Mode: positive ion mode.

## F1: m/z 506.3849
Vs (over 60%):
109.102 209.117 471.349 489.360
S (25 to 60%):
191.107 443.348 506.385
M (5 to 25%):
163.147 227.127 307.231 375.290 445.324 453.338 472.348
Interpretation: Tentative composition C30H52NO5+. Observed at 690 s.

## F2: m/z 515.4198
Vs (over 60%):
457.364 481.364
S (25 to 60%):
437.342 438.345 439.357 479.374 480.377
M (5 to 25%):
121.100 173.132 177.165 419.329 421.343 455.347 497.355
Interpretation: Fragments with one fitting formula: 173.132 C13H17+. No confident formula. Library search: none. Observed at 727 s.

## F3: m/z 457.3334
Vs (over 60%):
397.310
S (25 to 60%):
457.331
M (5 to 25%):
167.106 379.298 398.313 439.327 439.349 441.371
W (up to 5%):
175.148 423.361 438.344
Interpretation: Formula candidates: C29H45O4+ 0.14. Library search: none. Observed at 697 s.

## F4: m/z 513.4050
Vs (over 60%):
437.341 [C30H45O2+ (C2H8N2O lost)]
S (25 to 60%):
419.332 [C30H43O+ (C2H10N2O2 lost)]
M (5 to 25%):
121.103 151.076 [C9H11O2+] 167.077 177.092 435.326 [C30H43O2+ (C2H10N2O lost)] 443.347 453.353 461.362 462.371 479.347 479.375 [C32H49NO2+•] 497.361
Interpretation: Tentative composition C32H53N2O3+. Likely class: Prenol lipids. (p = 0.59). Observed at 726 s.
Structure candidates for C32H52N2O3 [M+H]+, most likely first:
  CC1(C(=O)NCCN)CCC2(C)CCC3(C)C(=CC(=O)C4C5(C)CCC(O)C(C)(C)C5CCC43C)C2C1 13%
  not listed 87%

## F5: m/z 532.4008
Vs (over 60%):
481.367
S (25 to 60%):
121.101 379.300 439.320 [C29H43O3+ (C3H11NO2 lost)] 497.363 [C32H49O4+ (H2O + NH3 lost)]
M (5 to 25%):
109.101 [C8H13+] 161.132 187.147 [C14H19+] 255.209 371.257 [C24H35O3+ (C8H19NO2 lost)] 403.335 [C30H43+ (C2H11NO5 lost)] 421.311 [C29H41O2+ (C3H13NO3 lost)] 463.355 482.373
Interpretation: Likely formula C32H50O5 ([M+NH4]+, ion C32H54NO5+). (p = 0.84). Observed at 724 s.

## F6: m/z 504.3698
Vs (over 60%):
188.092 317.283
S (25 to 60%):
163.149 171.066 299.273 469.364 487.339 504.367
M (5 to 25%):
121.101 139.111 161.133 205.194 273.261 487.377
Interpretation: No confident formula. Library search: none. Observed at 719 s.

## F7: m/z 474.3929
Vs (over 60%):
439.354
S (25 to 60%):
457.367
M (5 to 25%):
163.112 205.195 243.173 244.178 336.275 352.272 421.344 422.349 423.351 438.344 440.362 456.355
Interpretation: Tentative composition C30H52NO3+. A better scan would help confirm this. Observed at 722 s.

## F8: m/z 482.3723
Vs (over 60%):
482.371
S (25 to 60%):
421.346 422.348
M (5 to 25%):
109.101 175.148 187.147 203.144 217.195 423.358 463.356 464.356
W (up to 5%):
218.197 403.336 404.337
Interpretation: Ion formula C32H49O3+; adduct and structure open. What was isolated is the M+1 isotope of that ion. (p = 0.92). Observed at 692 s.

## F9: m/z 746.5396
Vs (over 60%):
138.091 [C8H12NO+] 410.329 [C24H44NO4+] 532.468 566.473
S (25 to 60%):
259.210 267.159 [C15H23O4+] 272.262 277.214 380.316 [C23H42NO3+] 728.521
M (5 to 25%):
93.073 126.093 260.239 276.229
Interpretation: A weak lead: HexCer 34:2;O5, C40H75NO11, [M+H]+. (p = 0.52). Observed at 713 s.

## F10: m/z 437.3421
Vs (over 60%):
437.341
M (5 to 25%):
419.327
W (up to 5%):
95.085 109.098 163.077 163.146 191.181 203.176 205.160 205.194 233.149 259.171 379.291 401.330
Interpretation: Fragments with one fitting formula: 95.085 C7H11+. No confident formula. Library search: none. Observed at 689 s.

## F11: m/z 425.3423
Vs (over 60%):
425.340 [precursor]
S (25 to 60%):
179.143 [C12H19O+] 407.328
M (5 to 25%):
109.101 [C8H13+] 137.095 [C9H13O+] 161.133 163.148 187.149 [C14H19+] 191.178 201.162 203.179 [C15H23+] 205.160 217.194 [C16H25+] 407.363
Interpretation: Ion formula C29H45O2+; adduct and structure open. (p = 1.00). Observed at 711 s.

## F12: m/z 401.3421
Vs (over 60%):
383.329 [C27H43O+ (H2O lost)] 401.341 [precursor]
S (25 to 60%):
161.131 163.149 175.147 189.163 [C14H21+] 191.178 [C14H23+] 203.178 207.174 [C14H23O+ (C13H22O lost)]
M (5 to 25%):
109.102 [C8H13+] 135.117 149.131 193.159 [C13H21O+] 365.319 [C27H41+ (2 H2O lost)]
Interpretation: Likely formula C27H44O2 ([M+H]+, ion C27H45O2+). (p = 0.81). Observed at 706 s.
Structure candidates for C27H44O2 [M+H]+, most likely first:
  CC1(C)C(O)CCC2(C)C1CCC1(C)C2CCC2C1(C)CCC1(C)CCC3OC321 10%
  CC12CCC(=O)C1C1CCC3C4(C)CCC(O)C(C)(C)C4CCC3(C)C1(C)CC2 9%
  not listed 81%

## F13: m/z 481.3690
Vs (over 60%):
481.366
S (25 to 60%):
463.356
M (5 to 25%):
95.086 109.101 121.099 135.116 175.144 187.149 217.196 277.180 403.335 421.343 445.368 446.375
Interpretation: Ion formula C32H49O3+; adduct and structure open. Observed at 699 s.

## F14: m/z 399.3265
Vs (over 60%):
381.314 [C27H41O+ (H2O lost)] 399.324 [precursor]
S (25 to 60%):
109.101 [C8H13+] 177.163 [C13H21+] 189.164 [C14H21+]
M (5 to 25%):
95.086 [C7H11+] 121.102 135.117 149.132 161.133 201.165 [C15H21+ (C12H22O2 lost)] 203.178 [C15H23+ (C12H20O2 lost)] 205.159 [C14H21O+ (C13H22O lost)] 219.174 [C15H23O+ (C12H20O lost)]
Interpretation: Likely formula C27H42O2 ([M+H]+, ion C27H43O2+). (p = 0.84). Observed at 693 s.

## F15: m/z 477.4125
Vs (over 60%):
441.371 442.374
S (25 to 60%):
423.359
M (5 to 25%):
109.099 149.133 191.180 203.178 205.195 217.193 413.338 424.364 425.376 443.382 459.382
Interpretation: Ion formula C30H54NO3+; adduct and structure open. What was isolated is the M+1 isotope of that ion. Observed at 721 s.

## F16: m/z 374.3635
Vs (over 60%):
95.085 [C7H11+] 97.101 [C7H13+] 109.101 [C8H13+]
S (25 to 60%):
81.070 [C6H9+] 83.085 [C6H11+] 111.116 [C8H15+] 123.117 137.133 [C10H17+] 305.319 323.330
M (5 to 25%):
121.101 125.133 [C9H17+] 135.116 151.146
Interpretation: Tentative composition C22H48NO3+. (p = 0.56). Observed at 708 s.

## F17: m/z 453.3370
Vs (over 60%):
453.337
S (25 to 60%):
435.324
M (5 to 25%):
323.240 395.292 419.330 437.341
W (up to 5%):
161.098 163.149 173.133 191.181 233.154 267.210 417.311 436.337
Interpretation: Ion formula C30H45O3+; adduct and structure open. Observed at 727 s.

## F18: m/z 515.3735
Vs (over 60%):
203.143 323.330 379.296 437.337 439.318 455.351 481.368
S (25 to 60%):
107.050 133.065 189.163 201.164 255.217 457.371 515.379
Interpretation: Mass differences fit C2H4O2 to 455.351. No confident formula. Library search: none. Observed at 711 s.

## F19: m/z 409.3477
Vs (over 60%):
217.194 [C16H25+ (C13H20O lost)] 409.346 [precursor]
S (25 to 60%):
177.164 [C13H21+] 191.143 [C13H19O+] 203.178 [C15H23+]
M (5 to 25%):
95.085 [C7H11+] 107.085 [C8H11+] 109.101 [C8H13+] 121.102 147.118 149.132 189.164 [C14H21+] 231.175 [C16H23O+ (C13H22 lost)] 299.233
Interpretation: Ion formula C29H45O+; adduct and structure open. A better scan would help confirm this. (p = 0.94). Observed at 734 s.

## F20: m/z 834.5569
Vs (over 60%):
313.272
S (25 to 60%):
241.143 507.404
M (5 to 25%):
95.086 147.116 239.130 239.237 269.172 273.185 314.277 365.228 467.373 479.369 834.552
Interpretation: Fragments with one fitting formula: 95.086 C7H11+. No confident formula. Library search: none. Observed at 724 s.

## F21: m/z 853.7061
Vs (over 60%):
409.346 [C29H45O+] 427.357 [C29H47O2+]
M (5 to 25%):
127.111 [C8H15O+] 177.163 [C13H21+] 191.144 [C13H19O+] 203.179 [C15H23+] 217.194 [C16H25+] 233.189 [C16H25O+] 245.190 [C17H25O+] 301.251 410.351 428.360
W (up to 5%):
109.102 [C8H13+] 229.195 [C17H25+]
Interpretation: Tentative composition C58H93O4+. (p = 0.77). Observed at 735 s.

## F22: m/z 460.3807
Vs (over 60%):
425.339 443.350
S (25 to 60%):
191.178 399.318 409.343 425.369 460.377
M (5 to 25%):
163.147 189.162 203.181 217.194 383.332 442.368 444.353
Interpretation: Tentative composition C29H50NO3+. Observed at 702 s.

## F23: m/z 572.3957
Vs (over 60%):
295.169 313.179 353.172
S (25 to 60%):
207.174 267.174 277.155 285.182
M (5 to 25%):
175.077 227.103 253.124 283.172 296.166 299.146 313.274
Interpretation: No confident formula. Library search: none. Observed at 718 s.

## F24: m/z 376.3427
Vs (over 60%):
267.268 [C18H35O+ (C3H11NO3 lost)] 341.305 [C21H41O3+ (H2O + NH3 lost)]
M (5 to 25%):
85.101 [C6H13+] 95.085 [C7H11+] 97.101 [C7H13+] 109.101 [C8H13+] 111.116 [C8H15+] 123.116 137.133 [C10H17+] 249.258 [C18H33+ (C3H13NO4 lost)] 268.271 285.277 [C18H37O2+ (C3H9NO2 lost)] 342.308 359.314 [C21H43O4+ (NH3 lost)]
Interpretation: Likely the lipid MG 18:0 (C21H42O4, [M+NH4]+). (p = 0.87). Observed at 735 s.

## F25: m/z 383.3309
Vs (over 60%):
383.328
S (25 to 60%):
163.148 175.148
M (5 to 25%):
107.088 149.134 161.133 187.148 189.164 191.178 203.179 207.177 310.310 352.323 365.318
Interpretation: No confident formula. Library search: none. Observed at 728 s.

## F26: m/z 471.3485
Vs (over 60%):
437.341 455.351 471.346 [precursor]
S (25 to 60%):
203.143 [C14H19O+] 243.174 [C17H23O+] 369.278 [C25H37O2+ (C5H10O2 lost)] 427.356 [C29H47O2+ (CO2 lost)] 453.336 [C30H45O3+ (H2O lost)] 454.367
M (5 to 25%):
109.100 163.147 205.196 [C15H25+] 421.347 426.371
Interpretation: Ion formula C30H47O4+; adduct and structure open. (p = 0.92). Observed at 714 s.

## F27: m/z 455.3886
Vs (over 60%):
181.122 [C11H17O2+] 405.350 [C30H45+ (CH6O2 lost)]
S (25 to 60%):
423.362 [C30H47O+ (CH4O lost)] 437.341
M (5 to 25%):
109.101 [C8H13+] 187.148 [C14H19+] 205.157 205.194 [C15H25+] 219.210 [C16H27+] 231.209 406.353 424.363 438.346 439.356 [C30H47O2+ (CH4 lost)]
Interpretation: Likely formula C31H50O2 ([M+H]+, ion C31H51O2+). Likely class: Prenol lipids. (p = 0.85). Observed at 733 s.

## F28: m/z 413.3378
Vs (over 60%):
210.113 [C11H16NO3+] 228.122 [C11H18NO4+ (C12H27N lost)] 266.175
M (5 to 25%):
136.111 [C9H14N+] 164.108 [C10H14NO+] 182.120 211.112 [C15H15O+] 284.186 [C15H26NO4+ (C8H19N lost)] 311.240 322.235 379.301 396.307 397.311 413.336 [precursor]
Interpretation: Likely formula C23H41NO4 ([M+NH4]+, ion C23H45N2O4+). (p = 0.79). Observed at 692 s.

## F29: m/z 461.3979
Vs (over 60%):
443.388 [C30H51O2+ (H2O lost)] 461.397 [precursor]
S (25 to 60%):
425.377 [C30H49O+ (2 H2O lost)]
M (5 to 25%):
109.100 [C8H13+] 147.117 165.128 [C11H17O+] 175.150 221.225 407.368 [C30H47+ (3 H2O lost)] 426.346 426.380 444.392
W (up to 5%):
95.086 [C7H11+] 427.347
Interpretation: Likely formula C30H52O3 ([M+H]+, ion C30H53O3+). (p = 0.88). Observed at 712 s.

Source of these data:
Source given for the study: eudicotyledons
Acquired on: Maxis II q-TOF
Preparation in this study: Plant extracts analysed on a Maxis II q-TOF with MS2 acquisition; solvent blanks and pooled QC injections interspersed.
Study: Various plant parts
